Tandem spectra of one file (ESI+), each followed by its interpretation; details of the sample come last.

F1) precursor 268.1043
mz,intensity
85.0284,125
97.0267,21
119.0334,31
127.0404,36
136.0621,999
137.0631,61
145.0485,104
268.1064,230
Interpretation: [M+H]+ of C10H13N5O4, probably Adenosine, Nc1ncnc2c1ncn2C1OC(CO)C(O)C1O. Retention 21 s.
Peak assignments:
- m/z 85.0284 C4H5O2+
- m/z 136.0621 C5H6N5+ protonated adenine
- m/z 268.1064 precursor
Candidates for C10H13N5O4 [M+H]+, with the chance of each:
- Adenosine, Nc1ncnc2c1ncn2C1OC(CO)C(O)C1O 79%
- none of these 21%

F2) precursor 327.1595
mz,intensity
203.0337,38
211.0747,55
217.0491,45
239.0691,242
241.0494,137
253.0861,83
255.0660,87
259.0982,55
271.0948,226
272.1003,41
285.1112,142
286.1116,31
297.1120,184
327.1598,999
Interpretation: C20H23O4+; most likely C20H22O4 as [M+H]+. No structure assigned. Retention 23 s.

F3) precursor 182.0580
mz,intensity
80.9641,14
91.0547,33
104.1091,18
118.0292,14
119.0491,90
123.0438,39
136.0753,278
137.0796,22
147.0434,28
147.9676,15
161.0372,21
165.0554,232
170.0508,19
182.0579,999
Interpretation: By mass alone: 123.0438 C7H7O2+, 91.0547 C7H7+. Retention 17 s.

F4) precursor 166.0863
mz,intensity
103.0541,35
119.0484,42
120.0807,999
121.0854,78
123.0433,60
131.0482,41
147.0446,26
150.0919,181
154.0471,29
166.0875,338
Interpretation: C9H12NO2+; most likely C9H11NO2 as [M+H]+. No structure assigned. A better scan would help confirm this. Retention 26 s.
Peak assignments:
- m/z 119.0484 C8H7O+
- m/z 120.0807 C8H10N+
- m/z 123.0433 C7H7O2+
- m/z 131.0482 C9H7O+
- m/z 166.0875 precursor
Candidates, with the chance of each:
- Cinnamic acid, O=C(O)C=Cc1ccccc1 as [M+NH4]+ 9%
- Phenylalanine, NC(Cc1ccccc1)C(=O)O as [M+H]+ 6%
- none of these 85%

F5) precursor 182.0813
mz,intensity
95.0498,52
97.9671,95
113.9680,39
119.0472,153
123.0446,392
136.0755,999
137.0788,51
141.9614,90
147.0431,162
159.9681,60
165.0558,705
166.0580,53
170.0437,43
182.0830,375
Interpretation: Best structure, with high confidence: Tyrosine, NC(Cc1ccc(O)cc1)C(=O)O (C9H11NO3, [M+H]+). A better scan would help confirm this. Retention 26 s.
Peak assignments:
- m/z 95.0498 C6H7O+ (piece *c1ccc(O)cc1)
- m/z 123.0446 C7H7O2+
- m/z 136.0755 C8H10NO+ tyrosine immonium
- m/z 182.0830 precursor
Candidates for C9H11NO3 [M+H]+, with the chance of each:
- Tyrosine, NC(Cc1ccc(O)cc1)C(=O)O 91%
- none of these 9%

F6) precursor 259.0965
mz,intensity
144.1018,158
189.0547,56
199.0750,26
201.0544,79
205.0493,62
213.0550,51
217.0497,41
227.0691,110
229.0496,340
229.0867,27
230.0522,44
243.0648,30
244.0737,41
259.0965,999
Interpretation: C15H15O4+; most likely C15H14O4 as [M+H]+. No structure assigned. Retention 19 s.
Peak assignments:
- m/z 189.0547 C11H9O3+
- m/z 199.0750 C13H11O2+
- m/z 201.0544 C12H9O3+
- m/z 205.0493 C11H9O4+
- m/z 213.0550 C13H9O3+
- m/z 217.0497 C12H9O4+
- m/z 229.0496 C13H9O4+
- m/z 229.0867 C14H13O3+
- m/z 243.0648 C14H11O4+
- m/z 244.0737 C14H12O4+•
- m/z 259.0965 precursor
Candidates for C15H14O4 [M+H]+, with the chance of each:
- Xanthoxyletin, COc1c2c(cc3oc(=O)ccc13)OC(C)(C)C=C2 24%
- 5-Methoxyseselin, COc1cc2c(c3oc(=O)ccc13)C=CC(C)(C)O2 7%
- none of these 69%

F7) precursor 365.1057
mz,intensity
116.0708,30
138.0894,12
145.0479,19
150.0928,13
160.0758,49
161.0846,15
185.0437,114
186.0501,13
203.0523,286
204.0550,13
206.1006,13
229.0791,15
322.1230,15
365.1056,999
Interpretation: C12H22NaO11+; most likely C12H22O11 as [M+Na]+. No structure assigned. Retention 20 s.
Peak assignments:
- m/z 145.0479 C4H10NaO4+
- m/z 185.0437 C8H9O5+
- m/z 203.0523 C6H12NaO6+
- m/z 365.1056 precursor

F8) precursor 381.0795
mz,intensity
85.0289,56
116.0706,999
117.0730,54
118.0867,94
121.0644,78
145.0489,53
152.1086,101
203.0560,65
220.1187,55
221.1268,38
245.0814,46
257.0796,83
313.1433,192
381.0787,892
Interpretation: Tentative composition C12H22KO11+. Another ion of the same compound would help confirm this. Some main peaks are unassigned, so the spectrum may be mixed. Retention 21 s.

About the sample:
Organism or sample type: Citrus sinensis
Instrument: maXis 4G
Preparation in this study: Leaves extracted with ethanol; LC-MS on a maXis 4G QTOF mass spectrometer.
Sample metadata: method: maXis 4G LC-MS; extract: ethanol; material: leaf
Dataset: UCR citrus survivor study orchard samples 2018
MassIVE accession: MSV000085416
